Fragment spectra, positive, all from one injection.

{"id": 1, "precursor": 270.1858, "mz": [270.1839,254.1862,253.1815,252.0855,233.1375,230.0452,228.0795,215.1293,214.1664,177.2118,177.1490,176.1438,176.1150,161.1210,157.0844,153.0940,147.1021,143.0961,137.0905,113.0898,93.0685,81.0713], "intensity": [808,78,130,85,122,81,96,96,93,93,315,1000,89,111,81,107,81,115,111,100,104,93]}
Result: Tentative composition C18H24NO+. Estimated probability 0.60. RT = 255 s.
Peaks: 81.0713 C6H9+ | 93.0685 C7H9+ | 176.1438 C12H18N+ (C6H6O lost) | 270.1839 precursor

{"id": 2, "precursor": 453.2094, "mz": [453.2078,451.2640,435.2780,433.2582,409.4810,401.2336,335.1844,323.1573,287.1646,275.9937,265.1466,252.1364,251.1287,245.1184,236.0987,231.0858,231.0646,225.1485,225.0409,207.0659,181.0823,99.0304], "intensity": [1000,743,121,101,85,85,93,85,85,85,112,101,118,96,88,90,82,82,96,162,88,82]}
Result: Tentative composition C21H34NaO9+. Another ion of the same compound would help confirm this. RT = 247 s

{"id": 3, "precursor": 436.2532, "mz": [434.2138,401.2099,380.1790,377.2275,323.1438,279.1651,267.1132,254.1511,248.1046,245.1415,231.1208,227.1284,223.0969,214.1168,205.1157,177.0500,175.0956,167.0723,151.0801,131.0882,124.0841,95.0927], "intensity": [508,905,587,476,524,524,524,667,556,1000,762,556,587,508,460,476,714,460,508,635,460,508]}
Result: The ion is C20H38NO9+. A better scan would help confirm this. RT = 244 s

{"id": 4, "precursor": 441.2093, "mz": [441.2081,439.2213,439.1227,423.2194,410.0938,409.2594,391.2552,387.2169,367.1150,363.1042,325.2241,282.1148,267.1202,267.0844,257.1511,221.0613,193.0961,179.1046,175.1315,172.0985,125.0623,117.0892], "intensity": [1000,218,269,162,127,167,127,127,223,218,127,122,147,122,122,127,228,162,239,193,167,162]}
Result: Tentative composition C20H34NaO9+. Another ion of the same compound would help confirm this. Some main peaks are unassigned, so the spectrum may be mixed. RT = 247 s

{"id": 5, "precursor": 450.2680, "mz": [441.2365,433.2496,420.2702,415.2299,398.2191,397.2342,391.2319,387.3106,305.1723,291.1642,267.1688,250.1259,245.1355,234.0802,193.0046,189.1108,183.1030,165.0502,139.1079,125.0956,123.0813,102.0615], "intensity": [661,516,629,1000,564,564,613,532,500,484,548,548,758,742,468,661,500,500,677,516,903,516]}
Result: The ion is C21H40NO9+. A better scan would help confirm this. RT = 258 s

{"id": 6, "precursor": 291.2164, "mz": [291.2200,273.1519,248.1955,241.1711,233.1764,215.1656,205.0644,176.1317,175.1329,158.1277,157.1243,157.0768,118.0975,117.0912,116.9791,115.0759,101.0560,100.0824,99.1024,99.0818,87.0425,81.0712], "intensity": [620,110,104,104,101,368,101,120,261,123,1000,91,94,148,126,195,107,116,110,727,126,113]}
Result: C15H31O5+; most likely C15H30O5 as [M+H]+. No structure assigned. Estimated probability 0.82. RT = 248 s.
Peaks: 81.0712 C6H9+ | 87.0425 C4H7O2+ | 99.0818 C6H11O+ | 115.0759 C6H11O2+ | 117.0912 C6H13O2+ | 157.1243 C9H17O2+ | 175.1329 C9H19O3+ | 215.1656 C12H23O3+ (C3H8O2 lost) | 233.1764 C12H25O4+ (C3H6O lost) | 291.2200 precursor
Ranked candidates for C15H30O5 [M+H]+: C=CCOCC(C)OCC(C)OCC(C)OCC(C)O (0.30) | C=CCOCC(CC)(CO)COCC(CC)(CO)CO (0.10) | 2-[2-[2-(2-prop-2-enoxypropoxy)propoxy]propoxy]propan-1-ol, C=CCOC(C)COC(C)COC(C)COC(C)CO (0.06) | not listed (0.54)

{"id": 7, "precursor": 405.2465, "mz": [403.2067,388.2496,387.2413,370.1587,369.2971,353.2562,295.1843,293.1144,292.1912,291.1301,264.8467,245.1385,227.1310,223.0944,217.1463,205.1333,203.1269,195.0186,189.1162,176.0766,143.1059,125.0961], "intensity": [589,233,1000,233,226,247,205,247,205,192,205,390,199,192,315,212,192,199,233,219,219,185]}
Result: The ion is C20H37O8+. A better scan would help confirm this. Some main peaks are unassigned, so the spectrum may be mixed. RT = 252 s

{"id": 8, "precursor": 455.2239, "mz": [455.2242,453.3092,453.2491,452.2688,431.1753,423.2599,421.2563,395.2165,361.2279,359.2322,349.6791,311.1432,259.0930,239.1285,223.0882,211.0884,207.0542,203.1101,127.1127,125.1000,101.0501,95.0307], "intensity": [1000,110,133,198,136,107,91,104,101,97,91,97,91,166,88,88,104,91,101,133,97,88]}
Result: The ion is C21H36NaO9+. Another ion of the same compound would help confirm this. RT = 258 s

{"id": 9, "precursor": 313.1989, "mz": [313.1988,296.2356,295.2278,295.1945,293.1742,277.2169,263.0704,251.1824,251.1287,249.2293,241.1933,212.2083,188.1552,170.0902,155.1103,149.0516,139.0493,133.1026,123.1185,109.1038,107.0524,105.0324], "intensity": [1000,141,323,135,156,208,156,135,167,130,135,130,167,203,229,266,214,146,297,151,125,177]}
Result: The ion is C15H30NaO5+. Another ion of the same compound would help confirm this. Some main peaks are unassigned, so the spectrum may be mixed. RT = 252 s

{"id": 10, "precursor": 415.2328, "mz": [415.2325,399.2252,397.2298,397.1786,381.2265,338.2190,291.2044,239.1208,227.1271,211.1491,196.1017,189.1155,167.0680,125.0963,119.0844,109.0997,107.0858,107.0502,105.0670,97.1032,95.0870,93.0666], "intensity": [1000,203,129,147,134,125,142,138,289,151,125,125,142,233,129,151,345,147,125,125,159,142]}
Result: The ion is C21H35O8+. A better scan would help confirm this. RT = 257 s

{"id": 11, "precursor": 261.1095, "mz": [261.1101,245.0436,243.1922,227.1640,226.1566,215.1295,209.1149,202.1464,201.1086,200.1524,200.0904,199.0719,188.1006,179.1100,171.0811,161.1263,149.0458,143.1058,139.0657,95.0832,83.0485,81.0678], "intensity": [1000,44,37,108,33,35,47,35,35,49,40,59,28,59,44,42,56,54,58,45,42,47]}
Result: Tentative composition C13H18NaO4+. Another ion of the same compound would help confirm this. RT = 246 s

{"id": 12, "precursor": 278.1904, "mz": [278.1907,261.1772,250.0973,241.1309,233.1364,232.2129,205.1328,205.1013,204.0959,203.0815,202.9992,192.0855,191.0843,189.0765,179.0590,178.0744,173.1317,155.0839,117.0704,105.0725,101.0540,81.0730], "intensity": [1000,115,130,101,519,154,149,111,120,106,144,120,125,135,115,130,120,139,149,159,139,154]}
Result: The ion is C20H24N+. Some main peaks are unassigned, so the spectrum may be mixed. RT = 244 s

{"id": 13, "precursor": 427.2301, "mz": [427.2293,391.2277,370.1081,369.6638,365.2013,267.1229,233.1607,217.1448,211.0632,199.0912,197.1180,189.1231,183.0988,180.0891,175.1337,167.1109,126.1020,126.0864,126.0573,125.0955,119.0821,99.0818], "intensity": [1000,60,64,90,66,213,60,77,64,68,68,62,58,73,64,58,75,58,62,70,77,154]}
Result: Tentative composition C20H36NaO8+. RT = 248 s.
Peaks: 99.0818 C6H11O+ | 175.1337 C9H19O3+ | 183.0988 C8H16NaO3+ | 189.1231 C11H18NaO+ | 197.1180 C11H17O3+ | 217.1448 C11H21O4+ | 267.1229 C12H20NaO5+ | 427.2293 precursor

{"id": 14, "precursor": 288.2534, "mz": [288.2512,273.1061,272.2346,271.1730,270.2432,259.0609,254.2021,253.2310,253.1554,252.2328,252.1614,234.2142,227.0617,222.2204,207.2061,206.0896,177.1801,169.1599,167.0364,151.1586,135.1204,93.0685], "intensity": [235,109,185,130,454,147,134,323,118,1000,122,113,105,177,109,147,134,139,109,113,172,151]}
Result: Tentative composition C16H34NO3+. RT = 256 s

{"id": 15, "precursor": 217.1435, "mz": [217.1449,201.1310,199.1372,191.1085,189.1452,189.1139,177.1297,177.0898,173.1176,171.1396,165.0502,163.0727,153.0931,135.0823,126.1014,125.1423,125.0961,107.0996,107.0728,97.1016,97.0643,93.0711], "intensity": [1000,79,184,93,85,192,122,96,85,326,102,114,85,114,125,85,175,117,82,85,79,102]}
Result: C11H21O4+; most likely C11H20O4 as [M+H]+. No structure assigned. RT = 256 s

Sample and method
Organism: Homo sapiens
MS platform: maXis
Material: skin swab, armpit
Method: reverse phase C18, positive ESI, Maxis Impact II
Clinical group: healthy
Time: Week 10
Data set: Lululemon clothes study
